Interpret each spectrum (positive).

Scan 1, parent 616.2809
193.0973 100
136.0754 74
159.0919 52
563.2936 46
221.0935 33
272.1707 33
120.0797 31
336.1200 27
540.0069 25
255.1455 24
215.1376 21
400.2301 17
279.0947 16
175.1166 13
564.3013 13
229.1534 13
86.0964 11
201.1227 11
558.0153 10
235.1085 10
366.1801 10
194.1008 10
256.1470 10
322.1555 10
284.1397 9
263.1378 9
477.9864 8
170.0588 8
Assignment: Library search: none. No confident formula. Fragments with one fitting formula: 159.0919 C10H11N2+, 136.0754 C8H10NO+, 86.0964 C5H12N+. Commonly read as 159.0919 (tryptophan immonium), 136.0754 (tyrosine immonium), though other structures fit. RT 218 s.

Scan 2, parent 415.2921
159.0919 100 C10H11N2+
258.1599 50
170.0599 42 C11H8NO+
187.0857 34 C11H11N2O+
241.1331 30
130.0647 30 C9H8N+
186.1276 28 C13H16N+
213.1387 23 C14H17N2+
132.0808 16 C9H10N+
144.0808 13 C10H10N+
86.0969 11 C5H12N+
199.1795 10 C11H23N2O+
160.0943 8
145.0759 7 C9H9N2+
143.1181 6 C7H15N2O+
187.1274 6
269.1276 6
132.1003 6
231.1699 6 C11H23N2O3+
127.0849 5
129.1016 5 C6H13N2O+
171.1116 5
242.1358 4
259.1635 4
120.0807 4
229.1544 4
211.1434 4
133.0861 4
Assignment: Likely formula C20H38N4O5 ([M+H]+, ion C20H39N4O5+). This scan alone may not settle the call. RT 223 s.

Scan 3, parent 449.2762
263.1387 100 C14H19N2O3+
159.0918 30 C10H11N2+
157.1329 22 C8H17N2O+
180.1017 19 C10H14NO2+
70.0661 18
86.0967 18 C5H12N+
120.0809 17
170.0589 14
264.1417 13
216.1030 13
229.1535 12 C11H21N2O3+
132.0794 10
166.0865 9 C9H12NO2+
110.0706 7 C5H8N3+
130.0662 7
187.0855 7 C11H11N2O+
202.0863 6 C12H12NO2+
217.1323 6
266.1236 6
301.1542 5 C17H21N2O3+
197.1267 5
144.0776 5
136.0730 4
199.1801 4
225.1041 4
143.1182 4
132.1022 3
160.0919 3
Assignment: Likely formula C23H36N4O5 ([M+H]+, ion C23H37N4O5+). Class: Polypeptides. This scan alone may not settle the call. RT 215 s.

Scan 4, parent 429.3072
180.1019 100 C10H14NO2+
86.0971 22 C5H12N+
157.1326 20 C8H17N2O+
181.1043 20
185.1284 12 C9H17N2O2+
120.0819 9
159.0915 7 C10H11N2+
126.0916 6 C7H12NO+
371.6529 6
245.1868 5
199.1794 4 C11H23N2O+
136.0775 4
241.1095 4
132.1032 4
170.0593 4
372.1588 3
278.1151 3
127.0910 3
186.1260 3
225.0979 3
132.0828 3
147.1120 2
197.0803 2
227.1050 2
285.0967 2
110.0724 2
227.1768 2
363.1456 2
Assignment: Likely formula C21H40N4O5 ([M+H]+, ion C21H41N4O5+). Class: Polypeptides. This scan alone may not settle the call. RT 220 s.

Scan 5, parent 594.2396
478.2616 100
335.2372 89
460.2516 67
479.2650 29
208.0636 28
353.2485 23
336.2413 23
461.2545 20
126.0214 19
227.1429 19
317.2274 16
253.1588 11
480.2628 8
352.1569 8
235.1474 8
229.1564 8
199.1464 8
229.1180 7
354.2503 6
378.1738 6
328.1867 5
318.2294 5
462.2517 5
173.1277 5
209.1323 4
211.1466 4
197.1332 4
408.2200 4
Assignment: Likely formula C26H43NO10S2 ([M+H]+, ion C26H44NO10S2+). RT 227 s.

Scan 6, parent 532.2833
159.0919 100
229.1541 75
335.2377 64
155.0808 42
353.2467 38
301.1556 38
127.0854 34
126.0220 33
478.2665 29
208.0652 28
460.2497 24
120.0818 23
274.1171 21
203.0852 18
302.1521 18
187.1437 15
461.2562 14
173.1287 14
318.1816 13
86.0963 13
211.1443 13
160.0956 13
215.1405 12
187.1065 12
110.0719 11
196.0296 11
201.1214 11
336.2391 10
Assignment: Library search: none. No confident formula. Fragments with one fitting formula: 173.1287 C8H17N2O2+, 159.0919 C10H11N2+, 86.0963 C5H12N+. Commonly read as 159.0919 (tryptophan immonium), though other structures fit. RT 221 s.

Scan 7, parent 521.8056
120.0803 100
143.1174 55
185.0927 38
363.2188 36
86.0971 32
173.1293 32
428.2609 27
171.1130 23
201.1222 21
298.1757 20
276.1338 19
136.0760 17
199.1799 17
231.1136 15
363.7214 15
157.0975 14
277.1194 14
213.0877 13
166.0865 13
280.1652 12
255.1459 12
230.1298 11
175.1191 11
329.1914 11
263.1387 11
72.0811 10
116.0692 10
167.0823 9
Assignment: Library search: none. No confident formula. Fragments with one fitting formula: 171.1130 C8H15N2O2+, 166.0865 C9H12NO2+, 143.1174 C7H15N2O+, 136.0760 C8H10NO+, 72.0811 C4H10N+. Commonly read as 136.0760 (tyrosine immonium), though other structures fit. RT 216 s.

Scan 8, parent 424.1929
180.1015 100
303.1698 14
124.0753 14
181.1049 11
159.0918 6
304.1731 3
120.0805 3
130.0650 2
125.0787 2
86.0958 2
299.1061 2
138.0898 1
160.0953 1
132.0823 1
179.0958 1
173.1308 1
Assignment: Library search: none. No confident formula. Fragments with one fitting formula: 159.0918 C10H11N2+, 124.0753 C7H10NO+. RT 213 s.

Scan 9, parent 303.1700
180.1023 100 C10H14NO2+
124.0758 41 C7H10NO+
120.0806 23
138.0920 13 C8H12NO+
121.0868 11
162.0900 7
181.1061 7
96.0798 7 C6H10N+
134.0969 4
110.0955 3
136.0758 3
130.0638 3
136.1108 3
86.0933 2
179.0935 2
Assignment: Best ion formula, uncertain: C17H23N2O3+. RT 213 s.

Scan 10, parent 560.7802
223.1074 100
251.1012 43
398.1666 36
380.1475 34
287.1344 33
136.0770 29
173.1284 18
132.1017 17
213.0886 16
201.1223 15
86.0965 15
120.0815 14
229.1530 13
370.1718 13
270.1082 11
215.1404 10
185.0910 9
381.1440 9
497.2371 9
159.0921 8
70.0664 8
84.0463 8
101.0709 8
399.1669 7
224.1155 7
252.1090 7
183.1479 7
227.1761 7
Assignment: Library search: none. No confident formula. Fragments with one fitting formula: 173.1284 C8H17N2O2+, 132.1017 C6H14NO2+, 101.0709 C4H9N2O+, 86.0965 C5H12N+. RT 223 s.

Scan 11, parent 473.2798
120.0806 100
143.1177 54 C7H15N2O+
185.0916 29 C8H13N2O3+
314.6930 20
171.1119 19 C8H15N2O2+
157.0969 18 C7H13N2O2+
175.1182 17 C6H15N4O2+
173.1276 16 C8H17N2O2+
331.2080 15
215.1146 14
298.1757 14 C14H24N3O4+
167.0816 14 C8H11N2O2+
444.2935 13
201.1230 12 C9H17N2O3+
158.0913 11 C6H12N3O2+
280.1667 10 C16H24O4+•
121.0836 10
232.1405 10
314.1824 10
86.0973 8 C5H12N+
70.0659 8 C4H8N+
315.1920 7 C15H27N2O5+
72.0819 6
217.1332 6 C13H17N2O+
332.1598 5
245.1284 5 C14H17N2O2+
144.1205 5
185.1640 4 C10H21N2O+
Assignment: Likely formula C22H40N4O5S ([M+H]+, ion C22H41N4O5S+). This scan alone may not settle the call. RT 211 s.

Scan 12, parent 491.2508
229.1541 100 C11H21N2O3+
235.1070 35 C12H15N2O3+
120.0808 25
200.1376 14
175.0860 11 C10H11N2O+
230.1573 10
70.0654 10 C4H8N+
263.1404 10
130.0646 8 C9H8N+
159.0913 7 C10H11N2+
190.0869 5 C11H12NO2+
183.1485 5 C10H19N2O+
229.1208 5
155.1171 5 C8H15N2O+
86.0958 5 C5H12N+
187.1087 4
132.1018 4 C6H14NO2+
234.1230 4 C12H16N3O2+
236.1090 4
201.1229 3
217.0965 3
136.0762 3
263.1027 3
183.1091 3
264.1433 3
141.1030 3
215.1360 3
217.1336 3
Assignment: Best ion formula, uncertain: C24H35N4O7+. RT 213 s.

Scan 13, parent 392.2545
120.0803 100
86.0971 62 C5H12N+
199.1794 31 C11H23N2O+
279.1692 14 C15H23N2O3+
121.0827 13
233.1661 12
200.1829 7
155.0826 7
166.0870 6 C9H12NO2+
103.0557 5
130.0651 5 C9H8N+
129.1014 5 C6H13N2O+
159.0898 4
146.0912 4
169.1315 3
Assignment: [M+H]+ of C21H33N3O4; a weak lead is Leu-Leu-Phe, CC(C)CC(N)C(=O)NC(CC(C)C)C(=O)NC(Cc1ccccc1)C(=O)O or something close to it. This scan alone may not settle the call. RT 221 s.
Possible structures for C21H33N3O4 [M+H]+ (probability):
Leu-Leu-Phe, CC(C)CC(N)C(=O)NC(CC(C)C)C(=O)NC(Cc1ccccc1)C(=O)O (19%)
Ile-Leu-Phe, CCC(C)C(N)C(=O)NC(CC(C)C)C(=O)NC(Cc1ccccc1)C(=O)O (5%)
Leu-Ile-Phe, CCC(C)C(NC(=O)C(N)CC(C)C)C(=O)NC(Cc1ccccc1)C(=O)O (4%)
Ile-Ile-Phe, CCC(C)C(N)C(=O)NC(C(=O)NC(Cc1ccccc1)C(=O)O)C(C)CC (3%)
none of these (69%)

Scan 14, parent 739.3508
201.1243 100
229.1187 45
173.1280 30 C8H17N2O2+
445.1960 25 C23H29N2O7+
217.0809 24 C8H13N2O5+
136.0745 21 C6H8N4+•
244.1286 19 C10H18N3O4+
312.1532 17
229.1550 17 C11H21N2O3+
295.1643 16 C15H23N2O4+
330.1671 16 C16H26O7+•
362.1036 14
295.1263 13
541.1938 12
86.0969 12 C5H12N+
251.1022 11 C12H15N2O4+
608.2556 11 C27H38N5O11+
410.1559 10 C18H24N3O8+
380.1476 10
180.1018 10 C10H14NO2+
120.0810 9
447.1916 9 C14H31N4O12+
185.1655 9 C10H21N2O+
562.2170 9 C30H32N3O8+
279.0970 9 C13H15N2O5+
302.1473 9
313.1591 8
104.0524 8
Assignment: Best ion formula, uncertain: C33H51N6O13+. RT 223 s.
Possible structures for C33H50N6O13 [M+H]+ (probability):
CC(C)CC(NC(=O)C(N)CO)C(=O)NC(CCC(=O)O)C(=O)NC(CCC(=O)O)C(=O)NC(Cc1ccc(O)cc1)C(=O)NC(C(=O)O)C(C)C (22%)
none of these (78%)

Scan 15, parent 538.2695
229.1546 100 C11H21N2O3+
260.1054 92
104.0529 68 C4H10NS+
149.0732 67 C5H13N2OS+
215.1384 65 C10H19N2O3+
120.0810 64
86.0975 41
166.0858 39 C9H12NO2+
159.0916 33 C10H11N2+
197.1279 32 C10H17N2O2+
136.0748 31 C8H10NO+
187.1445 28 C9H19N2O2+
243.0787 27
261.1064 22
230.1606 16
283.1420 15
214.1558 15
170.0620 13 C6H10N4S+•
132.0811 13 C9H10N+
230.1284 13 C13H16N3O+
232.1113 11
196.1416 11
187.0850 11 C9H9N5+•
180.0990 11
279.1719 11
130.0670 10
70.0662 10
171.1099 10
Assignment: Likely formula C25H39N5O6S ([M+H]+, ion C25H40N5O6S+). RT 218 s.

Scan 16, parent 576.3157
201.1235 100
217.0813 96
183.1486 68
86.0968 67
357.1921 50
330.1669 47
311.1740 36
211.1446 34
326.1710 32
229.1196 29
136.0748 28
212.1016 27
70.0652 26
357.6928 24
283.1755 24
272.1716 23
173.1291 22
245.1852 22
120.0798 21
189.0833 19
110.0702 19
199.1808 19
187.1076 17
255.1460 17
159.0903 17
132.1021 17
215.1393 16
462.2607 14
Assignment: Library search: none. No confident formula. Fragments with one fitting formula: 132.1021 C6H14NO2+, 86.0968 C5H12N+, 70.0652 C4H8N+. Commonly read as 86.0968 (leucine or isoleucine immonium), 70.0652 (proline immonium), though other structures fit. RT 219 s.

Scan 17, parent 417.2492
159.0911 100 C10H11N2+
258.1602 44 C15H20N3O+
170.0606 34 C11H8NO+
213.1385 30 C14H17N2+
130.0649 26 C9H8N+
187.0869 26 C11H11N2O+
132.0803 25 C9H10N+
186.1272 23 C13H16N+
241.1335 21 C15H17N2O+
144.0804 14 C10H10N+
160.0931 10
86.0969 8 C5H12N+
127.0858 6 C6H11N2O+
259.1613 5
165.0195 5
242.1363 5
120.0814 5
196.1132 5
110.0704 5 C5H8N3+
231.1688 5
132.1013 4 C6H14NO2+
145.0754 4
143.1164 4
198.1267 4
180.1010 3
199.1206 3
229.1580 3
171.0623 3
Assignment: [M+H]+ of C22H32N4O4; a weak lead is CCC(C)C(NC(=O)C(NC(=O)C(N)Cc1c[nH]c2ccccc12)C(C)C)C(=O)O or something close to it. RT 224 s.
Possible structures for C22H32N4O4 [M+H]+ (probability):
CCC(C)C(NC(=O)C(NC(=O)C(N)Cc1c[nH]c2ccccc12)C(C)C)C(=O)O (37%)
CC(C)CC(NC(=O)C(NC(=O)C(N)Cc1c[nH]c2ccccc12)C(C)C)C(=O)O (17%)
none of these (46%)

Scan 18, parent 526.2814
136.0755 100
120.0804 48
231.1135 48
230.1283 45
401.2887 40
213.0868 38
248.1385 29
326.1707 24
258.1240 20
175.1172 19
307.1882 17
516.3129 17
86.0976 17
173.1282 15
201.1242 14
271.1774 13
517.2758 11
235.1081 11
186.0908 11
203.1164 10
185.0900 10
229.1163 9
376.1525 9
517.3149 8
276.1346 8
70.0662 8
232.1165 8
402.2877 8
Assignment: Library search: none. No confident formula. Fragments with one fitting formula: 173.1282 C8H17N2O2+, 136.0755 C8H10NO+. Commonly read as 136.0755 (tyrosine immonium), though other structures fit. RT 214 s.

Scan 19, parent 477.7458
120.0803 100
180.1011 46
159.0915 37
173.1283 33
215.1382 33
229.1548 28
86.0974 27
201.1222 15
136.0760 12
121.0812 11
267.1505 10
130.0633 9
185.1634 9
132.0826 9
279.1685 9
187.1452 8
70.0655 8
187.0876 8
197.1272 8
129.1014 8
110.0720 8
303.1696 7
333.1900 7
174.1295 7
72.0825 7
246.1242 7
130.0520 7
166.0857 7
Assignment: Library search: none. No confident formula. Fragments with one fitting formula: 173.1283 C8H17N2O2+, 159.0915 C10H11N2+, 136.0760 C8H10NO+, 70.0655 C4H8N+. Commonly read as 159.0915 (tryptophan immonium), though other structures fit. RT 212 s.

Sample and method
Species: Mus musculus
MS platform: impact
Run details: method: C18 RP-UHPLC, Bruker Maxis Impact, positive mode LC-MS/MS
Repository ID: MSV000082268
